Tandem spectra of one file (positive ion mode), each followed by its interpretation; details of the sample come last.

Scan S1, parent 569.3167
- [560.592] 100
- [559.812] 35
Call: The ion is C24H50NaO13+. Another ion of the same compound would help confirm this. Retention 2.5 min.

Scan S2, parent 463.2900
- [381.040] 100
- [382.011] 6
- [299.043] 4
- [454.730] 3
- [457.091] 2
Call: Tentative composition C21H44NaO9+. Another ion of the same compound would help confirm this. Retention 2.8 min.

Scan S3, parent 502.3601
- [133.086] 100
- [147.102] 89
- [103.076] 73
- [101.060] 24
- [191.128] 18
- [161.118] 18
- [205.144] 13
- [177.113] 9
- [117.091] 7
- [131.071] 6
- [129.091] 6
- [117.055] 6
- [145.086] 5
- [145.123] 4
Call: Tentatively CCCCOCCOCCOCCOCCOCCOCCOCCOCCOCCOC (C23H48O10, [M+NH4]+). (p = 0.51). Retention 2.8 min.
Structure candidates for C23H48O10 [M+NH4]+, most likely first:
- 51% CCCCOCCOCCOCCOCCOCCOCCOCCOCCOCCOC
- 49% something else

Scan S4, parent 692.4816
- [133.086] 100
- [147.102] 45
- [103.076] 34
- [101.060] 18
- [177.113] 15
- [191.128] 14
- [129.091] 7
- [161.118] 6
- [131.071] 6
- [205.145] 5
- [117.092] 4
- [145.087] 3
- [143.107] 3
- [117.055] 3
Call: C32H70NO14+; most likely C32H66O14 as [M+NH4]+. No structure assigned. (p = 0.76). Retention 2.8 min.

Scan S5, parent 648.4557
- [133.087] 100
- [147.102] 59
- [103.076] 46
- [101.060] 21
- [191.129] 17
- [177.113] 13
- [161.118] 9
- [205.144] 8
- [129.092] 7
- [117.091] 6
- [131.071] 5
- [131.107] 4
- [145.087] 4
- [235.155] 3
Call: C30H66NO13+; most likely C30H62O13 as [M+NH4]+. No structure assigned. Class: Organooxygen compounds. (p = 0.82). Retention 2.8 min.

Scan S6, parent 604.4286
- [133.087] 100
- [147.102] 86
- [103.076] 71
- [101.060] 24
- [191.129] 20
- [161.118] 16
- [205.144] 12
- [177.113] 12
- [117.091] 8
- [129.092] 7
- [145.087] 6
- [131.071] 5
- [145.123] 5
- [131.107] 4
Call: C28H62NO12+; most likely C28H58O12 as [M+NH4]+. No structure assigned. Class: Organooxygen compounds. (p = 0.89). Retention 2.8 min.

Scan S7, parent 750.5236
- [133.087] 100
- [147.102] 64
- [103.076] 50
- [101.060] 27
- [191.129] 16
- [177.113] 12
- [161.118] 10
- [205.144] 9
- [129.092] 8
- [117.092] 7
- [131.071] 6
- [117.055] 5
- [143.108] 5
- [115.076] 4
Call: Low-mass fragments fit 147.102 C7H15O3+, 133.087 C6H13O3+, 103.076 C5H11O2+. Commonly read as 133.087 (polyethylene glycol unit), though other structures fit. Formula: undetermined. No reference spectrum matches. Retention 2.8 min.

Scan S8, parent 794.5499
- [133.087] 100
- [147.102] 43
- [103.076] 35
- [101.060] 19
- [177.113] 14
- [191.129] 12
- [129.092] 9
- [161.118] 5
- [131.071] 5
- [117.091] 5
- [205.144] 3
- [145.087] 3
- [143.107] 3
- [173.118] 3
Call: Low-mass fragments fit 147.102 C7H15O3+, 133.087 C6H13O3+, 103.076 C5H11O2+. Commonly read as 133.087 (polyethylene glycol unit), though other structures fit. Formula: undetermined. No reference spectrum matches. Retention 2.8 min.

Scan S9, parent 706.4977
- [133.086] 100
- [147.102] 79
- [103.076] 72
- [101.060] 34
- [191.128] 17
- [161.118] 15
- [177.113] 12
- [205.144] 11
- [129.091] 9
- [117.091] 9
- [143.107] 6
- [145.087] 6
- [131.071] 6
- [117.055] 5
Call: Tentative composition C33H72NO14+. (p = 0.69). Retention 2.9 min.

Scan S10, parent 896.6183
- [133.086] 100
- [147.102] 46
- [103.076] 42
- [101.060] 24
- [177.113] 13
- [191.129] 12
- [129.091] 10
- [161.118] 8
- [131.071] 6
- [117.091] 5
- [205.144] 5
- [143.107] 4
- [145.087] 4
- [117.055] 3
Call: Low-mass fragments fit 147.102 C7H15O3+, 133.086 C6H13O3+, 103.076 C5H11O2+. Commonly read as 133.086 (polyethylene glycol unit), though other structures fit. Formula: undetermined. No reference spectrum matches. Retention 2.9 min.

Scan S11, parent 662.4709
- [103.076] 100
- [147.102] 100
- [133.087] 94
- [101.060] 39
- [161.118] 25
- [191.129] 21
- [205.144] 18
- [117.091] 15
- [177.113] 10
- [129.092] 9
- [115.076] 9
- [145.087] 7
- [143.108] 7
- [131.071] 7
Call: Low-mass fragments fit 147.102 C7H15O3+, 133.087 C6H13O3+, 103.076 C5H11O2+. Commonly read as 133.087 (polyethylene glycol unit), though other structures fit. Formula: undetermined. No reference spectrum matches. Retention 2.9 min.

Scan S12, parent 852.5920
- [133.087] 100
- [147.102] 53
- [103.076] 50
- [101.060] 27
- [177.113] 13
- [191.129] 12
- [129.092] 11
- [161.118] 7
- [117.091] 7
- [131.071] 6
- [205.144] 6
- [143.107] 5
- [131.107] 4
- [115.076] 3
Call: Low-mass fragments fit 147.102 C7H15O3+, 133.087 C6H13O3+, 103.076 C5H11O2+. Commonly read as 133.087 (polyethylene glycol unit), though other structures fit. Formula: undetermined. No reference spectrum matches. Retention 2.9 min.

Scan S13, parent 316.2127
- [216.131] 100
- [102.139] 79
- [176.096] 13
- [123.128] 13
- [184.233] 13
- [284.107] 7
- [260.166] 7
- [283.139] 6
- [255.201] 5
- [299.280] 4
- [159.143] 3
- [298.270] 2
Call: The ion is C16H30NO5+. A better scan would help confirm this. Retention 2.9 min.

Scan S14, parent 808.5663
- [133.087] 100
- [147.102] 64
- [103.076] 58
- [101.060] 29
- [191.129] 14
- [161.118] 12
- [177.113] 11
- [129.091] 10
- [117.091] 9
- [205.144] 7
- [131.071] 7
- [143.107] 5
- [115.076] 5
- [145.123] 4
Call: Low-mass fragments fit 147.102 C7H15O3+, 133.087 C6H13O3+, 103.076 C5H11O2+. Commonly read as 133.087 (polyethylene glycol unit), though other structures fit. Formula: undetermined. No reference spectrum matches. Retention 3.0 min.

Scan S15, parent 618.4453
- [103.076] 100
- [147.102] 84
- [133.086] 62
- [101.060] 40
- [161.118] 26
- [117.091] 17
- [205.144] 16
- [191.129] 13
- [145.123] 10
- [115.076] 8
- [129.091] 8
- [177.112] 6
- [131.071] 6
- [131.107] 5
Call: C29H64NO12+; most likely C29H60O12 as [M+NH4]+. No structure assigned. (p = 0.77). Retention 3.0 min.

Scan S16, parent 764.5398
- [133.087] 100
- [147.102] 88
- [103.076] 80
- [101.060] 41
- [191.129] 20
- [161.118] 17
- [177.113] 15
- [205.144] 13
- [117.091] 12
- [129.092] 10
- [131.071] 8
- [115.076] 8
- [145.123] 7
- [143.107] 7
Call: Low-mass fragments fit 147.102 C7H15O3+, 133.087 C6H13O3+, 103.076 C5H11O2+. Commonly read as 133.087 (polyethylene glycol unit), though other structures fit. Formula: undetermined. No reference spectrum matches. Retention 3.0 min.

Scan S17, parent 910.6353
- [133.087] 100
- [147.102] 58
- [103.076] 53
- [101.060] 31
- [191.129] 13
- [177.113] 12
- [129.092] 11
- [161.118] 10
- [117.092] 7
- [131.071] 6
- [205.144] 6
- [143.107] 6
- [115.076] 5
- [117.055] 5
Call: Low-mass fragments fit 147.102 C7H15O3+, 133.087 C6H13O3+, 103.076 C5H11O2+. Commonly read as 133.087 (polyethylene glycol unit), though other structures fit. Formula: undetermined. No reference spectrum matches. Retention 3.0 min.

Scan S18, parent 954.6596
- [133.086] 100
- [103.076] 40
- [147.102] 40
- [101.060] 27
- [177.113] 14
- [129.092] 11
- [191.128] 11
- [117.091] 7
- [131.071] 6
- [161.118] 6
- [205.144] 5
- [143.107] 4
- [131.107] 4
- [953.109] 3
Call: Low-mass fragments fit 147.102 C7H15O3+, 133.086 C6H13O3+, 103.076 C5H11O2+. Commonly read as 133.086 (polyethylene glycol unit), though other structures fit. Formula: undetermined. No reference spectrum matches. Retention 3.0 min.

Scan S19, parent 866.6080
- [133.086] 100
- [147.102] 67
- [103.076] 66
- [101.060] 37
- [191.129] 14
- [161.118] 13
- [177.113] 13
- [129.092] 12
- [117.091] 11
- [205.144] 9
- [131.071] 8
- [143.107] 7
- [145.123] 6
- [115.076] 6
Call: Low-mass fragments fit 147.102 C7H15O3+, 133.086 C6H13O3+, 103.076 C5H11O2+. Commonly read as 133.086 (polyethylene glycol unit), though other structures fit. Formula: undetermined. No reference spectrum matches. Retention 3.0 min.

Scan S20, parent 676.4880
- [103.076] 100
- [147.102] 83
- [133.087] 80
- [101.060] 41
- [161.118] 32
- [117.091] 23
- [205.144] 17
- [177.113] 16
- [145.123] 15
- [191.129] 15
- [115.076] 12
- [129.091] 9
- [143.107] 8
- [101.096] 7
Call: C32H70NO13+; most likely C32H66O13 as [M+NH4]+. No structure assigned. (p = 0.78). Retention 3.1 min.

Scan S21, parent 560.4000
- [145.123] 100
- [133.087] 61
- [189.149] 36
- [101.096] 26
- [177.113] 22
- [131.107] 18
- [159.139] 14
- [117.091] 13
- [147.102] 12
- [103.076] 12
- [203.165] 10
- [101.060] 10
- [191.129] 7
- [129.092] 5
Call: Low-mass fragments fit 145.123 C8H17O2+, 133.087 C6H13O3+, 101.096 C6H13O+. Commonly read as 133.087 (polyethylene glycol unit), though other structures fit. Ranked ion formulas (unconfirmed): C30H58NO6S+ 0.16. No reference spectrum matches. Retention 3.1 min.

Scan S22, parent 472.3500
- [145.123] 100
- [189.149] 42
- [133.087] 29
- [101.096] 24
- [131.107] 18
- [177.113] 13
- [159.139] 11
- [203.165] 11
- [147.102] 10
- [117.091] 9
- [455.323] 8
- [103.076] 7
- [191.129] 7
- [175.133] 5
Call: Low-mass fragments fit 145.123 C8H17O2+, 133.087 C6H13O3+, 101.096 C6H13O+. Commonly read as 133.087 (polyethylene glycol unit), though other structures fit. Formula: undetermined. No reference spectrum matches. Retention 3.2 min.

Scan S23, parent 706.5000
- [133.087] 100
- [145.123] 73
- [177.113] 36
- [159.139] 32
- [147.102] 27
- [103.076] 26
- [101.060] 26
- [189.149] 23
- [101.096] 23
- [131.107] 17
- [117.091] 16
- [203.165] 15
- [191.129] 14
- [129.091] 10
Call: Tentative composition C33H72NO14+. (p = 0.69). Retention 3.2 min.

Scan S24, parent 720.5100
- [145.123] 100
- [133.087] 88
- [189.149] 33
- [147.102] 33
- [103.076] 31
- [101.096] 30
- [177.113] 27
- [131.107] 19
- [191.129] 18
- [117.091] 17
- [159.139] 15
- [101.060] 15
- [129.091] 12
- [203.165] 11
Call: Low-mass fragments fit 147.102 C7H15O3+, 145.123 C8H17O2+, 133.087 C6H13O3+. Commonly read as 133.087 (polyethylene glycol unit), though other structures fit. Ranked ion formulas (unconfirmed): C38H74NO9S+ 0.08. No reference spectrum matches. Retention 3.3 min.

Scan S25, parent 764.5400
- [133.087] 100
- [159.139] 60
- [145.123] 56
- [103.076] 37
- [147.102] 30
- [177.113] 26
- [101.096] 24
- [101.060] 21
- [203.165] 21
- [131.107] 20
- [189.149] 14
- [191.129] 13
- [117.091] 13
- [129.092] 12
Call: Low-mass fragments fit 159.139 C9H19O2+, 145.123 C8H17O2+, 133.087 C6H13O3+. Commonly read as 133.087 (polyethylene glycol unit), though other structures fit. Formula: undetermined. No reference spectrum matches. Retention 3.4 min.

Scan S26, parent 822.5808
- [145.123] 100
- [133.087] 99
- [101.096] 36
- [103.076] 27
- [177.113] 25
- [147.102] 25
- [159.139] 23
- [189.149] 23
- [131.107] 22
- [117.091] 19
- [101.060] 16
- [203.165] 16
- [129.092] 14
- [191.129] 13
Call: Low-mass fragments fit 145.123 C8H17O2+, 133.087 C6H13O3+, 101.096 C6H13O+. Commonly read as 133.087 (polyethylene glycol unit), though other structures fit. Formula: undetermined. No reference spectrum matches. Retention 3.4 min.

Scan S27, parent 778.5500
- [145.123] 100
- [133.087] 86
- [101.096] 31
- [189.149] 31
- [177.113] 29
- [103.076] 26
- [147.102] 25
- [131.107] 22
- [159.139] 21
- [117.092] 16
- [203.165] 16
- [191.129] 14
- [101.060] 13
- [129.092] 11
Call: Low-mass fragments fit 145.123 C8H17O2+, 133.087 C6H13O3+, 101.096 C6H13O+. Commonly read as 133.087 (polyethylene glycol unit), though other structures fit. Formula: undetermined. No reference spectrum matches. Retention 3.4 min.

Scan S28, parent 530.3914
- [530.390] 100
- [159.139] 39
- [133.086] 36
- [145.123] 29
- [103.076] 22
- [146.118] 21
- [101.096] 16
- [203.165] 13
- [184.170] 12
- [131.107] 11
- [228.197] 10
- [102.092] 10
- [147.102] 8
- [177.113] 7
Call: Low-mass fragments fit 159.139 C9H19O2+, 145.123 C8H17O2+, 133.086 C6H13O3+. Commonly read as 133.086 (polyethylene glycol unit), though other structures fit. Formula: undetermined. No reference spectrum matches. Retention 3.4 min.

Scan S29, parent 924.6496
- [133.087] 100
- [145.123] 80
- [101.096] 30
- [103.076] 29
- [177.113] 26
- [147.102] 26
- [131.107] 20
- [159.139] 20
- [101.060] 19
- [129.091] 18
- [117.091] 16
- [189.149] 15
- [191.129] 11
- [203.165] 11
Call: Low-mass fragments fit 145.123 C8H17O2+, 133.087 C6H13O3+, 101.096 C6H13O+. Commonly read as 133.087 (polyethylene glycol unit), though other structures fit. Formula: undetermined. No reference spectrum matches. Retention 3.5 min.

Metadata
Acquired on: LTQ Velos ETD
Run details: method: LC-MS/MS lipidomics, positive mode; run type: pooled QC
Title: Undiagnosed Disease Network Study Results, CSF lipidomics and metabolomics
